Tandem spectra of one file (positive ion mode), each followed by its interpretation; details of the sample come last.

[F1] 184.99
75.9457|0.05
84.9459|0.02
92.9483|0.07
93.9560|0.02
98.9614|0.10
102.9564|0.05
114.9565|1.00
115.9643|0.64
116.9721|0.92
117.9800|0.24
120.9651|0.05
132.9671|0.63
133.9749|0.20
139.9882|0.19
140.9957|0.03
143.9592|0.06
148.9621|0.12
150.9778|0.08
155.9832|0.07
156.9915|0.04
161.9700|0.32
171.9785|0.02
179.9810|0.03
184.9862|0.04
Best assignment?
Likely inorganic or metal-containing ion. (p = 0.80). Eluted at 11.4 min.

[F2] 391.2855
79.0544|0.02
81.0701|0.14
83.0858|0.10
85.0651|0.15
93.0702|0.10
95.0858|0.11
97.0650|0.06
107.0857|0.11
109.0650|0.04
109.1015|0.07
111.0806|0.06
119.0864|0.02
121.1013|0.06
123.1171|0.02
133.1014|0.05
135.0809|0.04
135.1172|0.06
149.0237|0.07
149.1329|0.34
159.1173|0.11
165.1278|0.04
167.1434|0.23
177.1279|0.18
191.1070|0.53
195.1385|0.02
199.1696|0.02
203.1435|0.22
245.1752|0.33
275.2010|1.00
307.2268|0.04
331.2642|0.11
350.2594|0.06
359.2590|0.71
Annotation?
Low-mass fragments fit 167.1434 C11H19O+, 159.1173 C12H15+, 149.1329 C11H17+, 135.1172 C10H15+, 121.1013 C9H13+, 111.0806 C7H11O+, 109.1015 C8H13+, 107.0857 C8H11+, 97.0650 C6H9O+, 95.0858 C7H11+, 93.0702 C7H9+, 85.0651 C5H9O+, 83.0858 C6H11+, 81.0701 C6H9+. Eluted at 11.4 min.

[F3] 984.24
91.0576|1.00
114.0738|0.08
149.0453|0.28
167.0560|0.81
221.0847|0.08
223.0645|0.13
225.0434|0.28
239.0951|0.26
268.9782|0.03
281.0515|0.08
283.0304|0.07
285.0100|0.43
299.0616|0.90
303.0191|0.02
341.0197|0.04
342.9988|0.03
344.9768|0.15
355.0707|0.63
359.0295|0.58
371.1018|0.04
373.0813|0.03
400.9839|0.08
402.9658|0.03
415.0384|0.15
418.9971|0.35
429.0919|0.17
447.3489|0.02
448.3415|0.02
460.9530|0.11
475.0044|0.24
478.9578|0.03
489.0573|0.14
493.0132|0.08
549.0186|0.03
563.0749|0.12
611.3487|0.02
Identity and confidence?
Likely siloxane background ion. (p = 0.95). Eluted at 11.4 min.

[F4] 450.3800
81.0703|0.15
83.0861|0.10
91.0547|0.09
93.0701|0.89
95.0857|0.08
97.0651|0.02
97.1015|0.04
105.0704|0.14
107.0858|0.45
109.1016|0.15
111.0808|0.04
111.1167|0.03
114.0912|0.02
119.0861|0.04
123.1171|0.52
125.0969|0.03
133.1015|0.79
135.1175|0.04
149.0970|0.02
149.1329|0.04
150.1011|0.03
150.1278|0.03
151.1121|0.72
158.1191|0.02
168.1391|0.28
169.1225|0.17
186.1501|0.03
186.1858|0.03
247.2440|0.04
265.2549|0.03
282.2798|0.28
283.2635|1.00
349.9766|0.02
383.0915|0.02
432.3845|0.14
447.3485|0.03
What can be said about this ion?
Low-mass fragments fit 169.1225 C10H17O2+, 168.1391 C10H18NO+, 151.1121 C10H15O+, 133.1015 C10H13+, 123.1171 C9H15+, 109.1016 C8H13+, 107.0858 C8H11+, 105.0704 C8H9+, 95.0857 C7H11+, 93.0701 C7H9+, 91.0547 C7H7+, 83.0861 C6H11+, 81.0703 C6H9+. Eluted at 11.5 min.

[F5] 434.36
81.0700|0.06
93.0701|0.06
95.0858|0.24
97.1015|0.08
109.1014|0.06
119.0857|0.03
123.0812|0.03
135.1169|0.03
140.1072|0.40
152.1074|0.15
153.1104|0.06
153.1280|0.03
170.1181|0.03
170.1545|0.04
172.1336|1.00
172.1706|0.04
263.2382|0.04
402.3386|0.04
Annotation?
Low-mass fragments fit 172.1336 C9H18NO2+, 152.1074 C9H14NO+, 140.1072 C8H14NO+, 109.1014 C8H13+, 97.1015 C7H13+, 95.0858 C7H11+, 93.0701 C7H9+, 81.0700 C6H9+. Eluted at 11.5 min.

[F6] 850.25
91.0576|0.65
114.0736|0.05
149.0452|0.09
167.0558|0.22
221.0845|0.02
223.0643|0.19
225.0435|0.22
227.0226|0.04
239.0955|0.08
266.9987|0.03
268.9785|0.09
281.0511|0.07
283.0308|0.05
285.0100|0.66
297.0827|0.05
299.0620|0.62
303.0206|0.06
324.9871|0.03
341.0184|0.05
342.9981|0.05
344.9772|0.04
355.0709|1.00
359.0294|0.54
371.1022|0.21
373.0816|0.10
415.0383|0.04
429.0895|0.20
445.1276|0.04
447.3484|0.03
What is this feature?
Likely siloxane background ion. (p = 0.95). Eluted at 11.5 min.

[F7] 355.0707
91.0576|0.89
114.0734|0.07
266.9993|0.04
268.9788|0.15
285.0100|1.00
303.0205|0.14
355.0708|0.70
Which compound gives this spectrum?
Likely siloxane background ion. (p = 0.95). Eluted at 11.5 min.

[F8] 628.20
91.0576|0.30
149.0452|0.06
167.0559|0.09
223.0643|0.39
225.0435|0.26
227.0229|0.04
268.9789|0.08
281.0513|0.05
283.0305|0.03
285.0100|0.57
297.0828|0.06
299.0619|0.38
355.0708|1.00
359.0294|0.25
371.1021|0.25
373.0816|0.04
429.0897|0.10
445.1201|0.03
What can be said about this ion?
Likely siloxane background ion. (p = 0.95). Eluted at 11.5 min.

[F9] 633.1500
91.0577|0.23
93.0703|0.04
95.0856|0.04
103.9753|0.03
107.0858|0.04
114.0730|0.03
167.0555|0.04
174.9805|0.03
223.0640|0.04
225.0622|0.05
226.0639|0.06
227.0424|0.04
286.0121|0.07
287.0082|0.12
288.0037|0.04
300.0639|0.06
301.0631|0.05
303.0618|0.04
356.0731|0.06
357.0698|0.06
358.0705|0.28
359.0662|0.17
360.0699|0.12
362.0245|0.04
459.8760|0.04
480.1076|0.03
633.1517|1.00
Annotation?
Low-mass fragments fit 107.0858 C8H11+, 95.0856 C7H11+, 93.0703 C7H9+. Eluted at 11.5 min.

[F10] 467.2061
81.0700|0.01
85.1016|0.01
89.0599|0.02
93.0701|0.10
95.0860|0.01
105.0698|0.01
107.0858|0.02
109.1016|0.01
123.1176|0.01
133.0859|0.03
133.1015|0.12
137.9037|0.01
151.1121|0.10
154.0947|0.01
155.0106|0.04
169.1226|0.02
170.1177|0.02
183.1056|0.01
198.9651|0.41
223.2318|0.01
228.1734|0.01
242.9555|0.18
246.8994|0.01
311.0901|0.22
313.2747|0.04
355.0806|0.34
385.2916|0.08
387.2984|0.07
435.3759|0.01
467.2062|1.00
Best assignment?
Low-mass fragments fit 169.1226 C10H17O2+, 151.1121 C10H15O+, 133.1015 C10H13+, 133.0859 C6H13O3+, 107.0858 C8H11+, 93.0701 C7H9+, 89.0599 C4H9O2+. Eluted at 11.5 min.

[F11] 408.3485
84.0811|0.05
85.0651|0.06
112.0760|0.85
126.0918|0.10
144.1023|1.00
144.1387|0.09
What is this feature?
Low-mass fragments fit 144.1387 C8H18NO+, 144.1023 C7H14NO2+, 126.0918 C7H12NO+, 112.0760 C6H10NO+, 85.0651 C5H9O+, 84.0811 C5H10N+. Eluted at 11.6 min.

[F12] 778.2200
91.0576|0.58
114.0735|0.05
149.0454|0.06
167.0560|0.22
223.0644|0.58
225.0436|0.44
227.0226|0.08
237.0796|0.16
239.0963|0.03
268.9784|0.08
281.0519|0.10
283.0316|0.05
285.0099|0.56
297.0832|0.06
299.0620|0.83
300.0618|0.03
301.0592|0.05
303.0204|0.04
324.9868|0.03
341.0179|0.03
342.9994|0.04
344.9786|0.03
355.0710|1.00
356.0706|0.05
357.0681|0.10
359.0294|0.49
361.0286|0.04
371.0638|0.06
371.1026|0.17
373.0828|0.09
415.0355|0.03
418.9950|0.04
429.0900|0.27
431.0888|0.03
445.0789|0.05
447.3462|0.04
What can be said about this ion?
Likely siloxane background ion. (p = 0.95). Eluted at 11.6 min.

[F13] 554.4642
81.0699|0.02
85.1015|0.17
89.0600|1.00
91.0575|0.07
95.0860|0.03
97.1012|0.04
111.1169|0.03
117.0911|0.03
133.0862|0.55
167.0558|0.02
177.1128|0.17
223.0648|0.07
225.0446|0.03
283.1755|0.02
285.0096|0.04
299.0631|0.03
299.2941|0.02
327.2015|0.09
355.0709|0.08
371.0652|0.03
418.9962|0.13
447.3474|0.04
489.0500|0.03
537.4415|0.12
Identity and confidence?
Low-mass fragments fit 133.0862 C6H13O3+, 89.0600 C4H9O2+, 85.1015 C6H13+. Eluted at 11.6 min.

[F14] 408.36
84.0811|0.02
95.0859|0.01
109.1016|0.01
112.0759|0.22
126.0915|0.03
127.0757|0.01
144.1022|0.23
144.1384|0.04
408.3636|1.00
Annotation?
Low-mass fragments fit 144.1384 C8H18NO+, 144.1022 C7H14NO2+, 126.0915 C7H12NO+, 112.0759 C6H10NO+, 84.0811 C5H10N+. Eluted at 11.6 min.

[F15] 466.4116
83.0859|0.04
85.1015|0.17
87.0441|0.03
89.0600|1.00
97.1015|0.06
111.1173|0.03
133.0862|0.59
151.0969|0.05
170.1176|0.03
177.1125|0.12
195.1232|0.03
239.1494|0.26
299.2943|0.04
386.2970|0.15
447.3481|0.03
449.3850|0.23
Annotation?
Low-mass fragments fit 151.0969 C6H15O4+, 133.0862 C6H13O3+, 97.1015 C7H13+, 89.0600 C4H9O2+, 85.1015 C6H13+. Eluted at 11.6 min.

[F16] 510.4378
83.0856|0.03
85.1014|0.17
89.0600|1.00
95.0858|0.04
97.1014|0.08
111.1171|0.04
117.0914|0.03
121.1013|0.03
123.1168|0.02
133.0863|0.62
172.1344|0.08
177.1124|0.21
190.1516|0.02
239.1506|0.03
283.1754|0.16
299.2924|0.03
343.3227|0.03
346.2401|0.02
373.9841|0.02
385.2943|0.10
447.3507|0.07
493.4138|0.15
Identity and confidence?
Low-mass fragments fit 133.0863 C6H13O3+, 97.1014 C7H13+, 89.0600 C4H9O2+, 85.1014 C6H13+. Eluted at 11.6 min.

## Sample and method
Source given for the study: environmental samples
Mass spectrometer: Q Exactive
Run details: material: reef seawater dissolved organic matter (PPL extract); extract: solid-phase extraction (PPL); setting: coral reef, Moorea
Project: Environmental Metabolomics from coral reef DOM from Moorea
